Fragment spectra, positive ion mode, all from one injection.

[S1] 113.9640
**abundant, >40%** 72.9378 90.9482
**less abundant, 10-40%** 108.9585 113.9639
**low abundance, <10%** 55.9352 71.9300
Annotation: Probably not a sample metabolite as such: iron adduct ion, FeC2H4NO+. Estimated probability 0.97. It comes off at 163 s.

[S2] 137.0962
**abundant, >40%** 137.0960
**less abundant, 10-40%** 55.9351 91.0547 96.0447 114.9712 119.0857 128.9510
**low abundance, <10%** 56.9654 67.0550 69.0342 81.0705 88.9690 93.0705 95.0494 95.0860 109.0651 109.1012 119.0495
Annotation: Composition C9H13O+; not identified further. It comes off at 165 s.

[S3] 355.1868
**abundant, >40%** 178.0862 [C10H12NO2+] 206.0811 [C11H12NO3+] 224.0915 [C11H14NO4+] 337.1755 [C17H25N2O5+ (H2O lost)]
**less abundant, 10-40%** 84.0813 [C5H10N+] 338.1797 355.1846 [precursor]
**low abundance, <10%** 70.0658 [C4H8N+] 72.0816 86.0970 [C5H12N+] 122.0965 [C8H12N+] 150.0916 [C9H12NO+] 160.0752 [C10H10NO+] 179.0903 180.1015 196.0970 [C10H14NO3+] 207.0852 225.0945
Annotation: Ion formula probably C17H27N2O6+. Estimated probability 0.54. It comes off at 165 s.

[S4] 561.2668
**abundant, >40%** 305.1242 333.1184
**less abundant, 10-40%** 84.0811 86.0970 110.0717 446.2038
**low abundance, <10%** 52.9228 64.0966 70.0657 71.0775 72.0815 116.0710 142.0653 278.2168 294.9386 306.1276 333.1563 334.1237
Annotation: By mass alone: 116.0710 C5H10NO2+, 110.0717 C5H8N3+, 86.0970 C5H12N+, 84.0811 C5H10N+, 72.0815 C4H10N+, 70.0657 C4H8N+. It comes off at 165 s.

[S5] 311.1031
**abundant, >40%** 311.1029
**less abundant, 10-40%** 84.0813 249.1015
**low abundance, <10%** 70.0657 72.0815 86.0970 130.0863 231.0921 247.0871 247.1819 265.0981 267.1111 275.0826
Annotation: Losses from the precursor: 2 H2O to 275.0826, CH2O2 to 265.0981, CH2O2 + H2O to 247.0871. By mass alone: 130.0863 C6H12NO2+, 86.0970 C5H12N+, 84.0813 C5H10N+, 72.0815 C4H10N+, 70.0657 C4H8N+. Commonly read as 86.0970 (leucine or isoleucine immonium), 84.0813 (lysine or pipecolate immonium), 70.0657 (proline immonium), though other structures fit. It comes off at 166 s.

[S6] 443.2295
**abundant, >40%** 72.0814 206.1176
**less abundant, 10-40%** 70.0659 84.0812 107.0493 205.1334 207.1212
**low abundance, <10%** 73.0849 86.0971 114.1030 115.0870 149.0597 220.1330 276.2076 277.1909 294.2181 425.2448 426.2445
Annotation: By mass alone: 114.1030 C5H12N3+, 107.0493 C7H7O+, 86.0971 C5H12N+, 84.0812 C5H10N+, 72.0814 C4H10N+, 70.0659 C4H8N+. It comes off at 166 s.

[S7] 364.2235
**abundant, >40%** 72.0814 [C4H10N+] 171.1490 [C9H19N2O+]
**less abundant, 10-40%** 70.0658 [C4H8N+] 84.0812 [C5H10N+] 86.0971 [C5H12N+] 199.1440 [C10H19N2O2+]
**low abundance, <10%** 55.0549 [C4H7+] 73.0847 116.0711 [C5H10NO2+] 120.0811 [C8H10N+] 129.1019 [C6H13N2O+] 166.0860 [C9H12NO2+] 172.1517 239.1387 [C12H19N2O3+] 265.1513 300.1736 364.2206 [precursor]
Annotation: [M+H]+ of C19H29N3O4; probably Val-Val-Phe, CC(C)C(N)C(=O)NC(C(=O)NC(Cc1ccccc1)C(=O)O)C(C)C or a near isomer. Likely class: Polypeptides. Estimated probability 0.75. It comes off at 167 s.
Candidates for C19H29N3O4 [M+H]+, with the chance of each: Val-Val-Phe, CC(C)C(N)C(=O)NC(C(=O)NC(Cc1ccccc1)C(=O)O)C(C)C: 0.75; something else: 0.25

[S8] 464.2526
**abundant, >40%** 464.2514 [precursor]
**less abundant, 10-40%** 70.0658 [C4H8N+] 84.0813 [C5H10N+] 86.0968 [C5H12N+]
**low abundance, <10%** 58.0157 64.9141 68.0726 72.0815 [C4H10N+] 116.0709 [C5H10NO2+] 120.0806 [C8H10N+] 230.8840 336.9177 351.3528
Annotation: Ion formula probably C25H35N3NaO4+. This ion alone may not settle the call. Estimated probability 0.51. It comes off at 167 s.

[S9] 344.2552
**abundant, >40%** 72.0815 [C4H10N+] 86.0970 [C5H12N+] 185.1646 [C10H21N2O+]
**less abundant, 10-40%** 70.0658 [C4H8N+] 84.0813 [C5H10N+] 89.0423 213.1598 [C11H21N2O2+]
**low abundance, <10%** 115.0980 116.0706 [C5H10NO2+]
Annotation: Tentatively Val-Leu-Ile, CCC(C)C(NC(=O)C(CC(C)C)NC(=O)C(N)C(C)C)C(=O)O or a related isomer (C17H33N3O4, [M+H]+). Likely class: Polypeptides. Estimated probability 0.51. It comes off at 167 s.
Candidates for C17H33N3O4 [M+H]+, with the chance of each: Val-Ile-Ile, CCC(C)C(NC(=O)C(NC(=O)C(N)C(C)C)C(C)CC)C(=O)O: 0.06; Val-Ile-Leu, CCC(C)C(NC(=O)C(N)C(C)C)C(=O)NC(CC(C)C)C(=O)O: 0.04; Val-Leu-Ile, CCC(C)C(NC(=O)C(CC(C)C)NC(=O)C(N)C(C)C)C(=O)O: 0.03; something else: 0.87

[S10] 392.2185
**abundant, >40%** 98.0969 [C6H12N+] 199.1440 [C10H19N2O2+]
**less abundant, 10-40%** 70.0657 [C4H8N+] 86.0969 [C5H12N+] 88.0762 [C4H10NO+] 171.1495 [C9H19N2O+] 227.1394 [C11H19N2O3+] 257.1025 321.1446 [C16H21N2O5+ (C4H9N lost)]
**low abundance, <10%** 69.0706 [C5H9+] 84.0813 [C5H10N+] 120.0807 [C8H10N+] 149.0234 [C8H5O3+] 155.1179 [C8H15N2O+] 166.0859 [C9H12NO2+] 181.1334 [C10H17N2O+] 205.0971 [C11H13N2O2+] 233.0923 [C12H13N2O3+]
Annotation: Ion formula probably C20H30N3O5+. Estimated probability 0.62. It comes off at 168 s.

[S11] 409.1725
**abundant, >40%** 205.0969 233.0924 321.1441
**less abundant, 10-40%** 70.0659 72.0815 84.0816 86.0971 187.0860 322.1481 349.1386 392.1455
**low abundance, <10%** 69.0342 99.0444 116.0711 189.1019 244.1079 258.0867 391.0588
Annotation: By mass alone: 116.0711 C5H10NO2+, 99.0444 C5H7O2+, 86.0971 C5H12N+, 84.0816 C5H10N+, 72.0815 C4H10N+, 70.0659 C4H8N+, 69.0342 C4H5O+. Commonly read as 84.0816 (lysine or pipecolate immonium), 70.0659 (proline immonium), though other structures fit. Formula candidates: C18H25N4O7+ (88% of fragment height). It comes off at 169 s.

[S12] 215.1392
**abundant, >40%** 74.0606 [C3H8NO+] 86.0970 [C5H12N+] 101.0713 [C4H9N2O+] 187.1439 [C9H19N2O2+ (CO lost)]
**less abundant, 10-40%** 56.0503 [C3H6N+] 69.0705 [C5H9+] 70.0658 [C4H8N+] 84.0810 [C5H10N+] 142.1225 [C8H16NO+ (C2H3NO2 lost)] 169.0758 176.9383
**low abundance, <10%** 58.0659 [C3H8N+] 77.0816 84.0447 [C4H6NO+] 143.1177 [C7H15N2O+ (C3H4O2 lost)]
Annotation: C10H19N2O3+; most likely C10H18N2O3 as [M+H]+. No structure assigned. Estimated probability 0.76. It comes off at 170 s.
Candidates, with the chance of each: Thr-Ile, CCC(C)C(NC(=O)C(N)C(C)O)C(=O)O as [M+H-H2O]+: 0.13; CC(C)CC1NC(=O)C(C(C)O)NC1=O as [M+H]+: 0.09; 3-butan-2-yl-6-(1-hydroxyethyl)piperazine-2,5-dione, CCC(C)C1NC(=O)C(C(C)O)NC1=O as [M+H]+ (in silico): 0.07; something else: 0.71

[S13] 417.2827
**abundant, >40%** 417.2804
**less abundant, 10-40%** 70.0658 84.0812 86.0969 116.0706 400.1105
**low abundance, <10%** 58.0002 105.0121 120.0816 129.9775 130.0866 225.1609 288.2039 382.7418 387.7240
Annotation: By mass alone: 130.0866 C6H12NO2+, 120.0816 C8H10N+, 116.0706 C5H10NO2+, 86.0969 C5H12N+, 84.0812 C5H10N+, 70.0658 C4H8N+. Commonly read as 120.0816 (phenylalanine immonium), 86.0969 (leucine or isoleucine immonium), 84.0812 (lysine or pipecolate immonium), though other structures fit. It comes off at 171 s.

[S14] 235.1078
**abundant, >40%** 191.0814 [C10H11N2O2+ (C2H4O lost)] 217.0971 [C12H13N2O2+ (H2O lost)] 235.1076 [precursor]
**less abundant, 10-40%** 147.0916 [C9H11N2+ (C3H4O3 lost)] 189.1022 [C11H13N2O+ (CH2O2 lost)]
**low abundance, <10%** 84.0812 86.0970 146.0965 161.1073 [C10H13N2+ (C2H2O3 lost)] 173.0705 [C10H9N2O+ (C2H6O2 lost)] 192.0848 202.0744 207.1134 218.1006
Annotation: Tentatively 4-(2-hydroxyethyl)-6,7-dimethyl-1H-quinoxaline-2,3-dione, Cc1cc2[nH]c(=O)c(=O)n(CCO)c2cc1C (C12H14N2O3, [M+H]+). Estimated probability 0.56. It comes off at 171 s.
Candidates for C12H14N2O3 [M+H]+, with the chance of each: 4-(2-hydroxyethyl)-6,7-dimethyl-1H-quinoxaline-2,3-dione, Cc1cc2[nH]c(=O)c(=O)n(CCO)c2cc1C: 0.56; something else: 0.44

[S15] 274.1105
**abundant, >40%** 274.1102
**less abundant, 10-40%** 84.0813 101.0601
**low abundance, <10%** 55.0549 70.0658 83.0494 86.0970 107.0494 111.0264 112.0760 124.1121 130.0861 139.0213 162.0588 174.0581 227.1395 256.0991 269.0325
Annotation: By mass alone: 124.1121 C8H14N+, 112.0760 C6H10NO+, 107.0494 C7H7O+, 101.0601 C5H9O2+, 86.0970 C5H12N+, 84.0813 C5H10N+, 83.0494 C5H7O+, 70.0658 C4H8N+, 55.0549 C4H7+. Commonly read as 86.0970 (leucine or isoleucine immonium), 84.0813 (lysine or pipecolate immonium), 70.0658 (proline immonium), though other structures fit. It comes off at 172 s.

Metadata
Sample origin: Rattus norvegicus
Acquired on: Q Exactive
Preparation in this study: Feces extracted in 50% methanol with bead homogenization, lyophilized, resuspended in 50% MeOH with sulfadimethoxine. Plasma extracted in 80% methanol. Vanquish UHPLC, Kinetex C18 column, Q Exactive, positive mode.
Material: feces
Extract: methanol-water methanol-water (1:1)
Time: time point 1
Strain: Sprague Dawley
Latitude and longitude as deposited: 42.06 N, 87.67 W
Treatment: control diet
Method: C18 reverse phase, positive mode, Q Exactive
Project: ONR Primary - Stool and Plasma
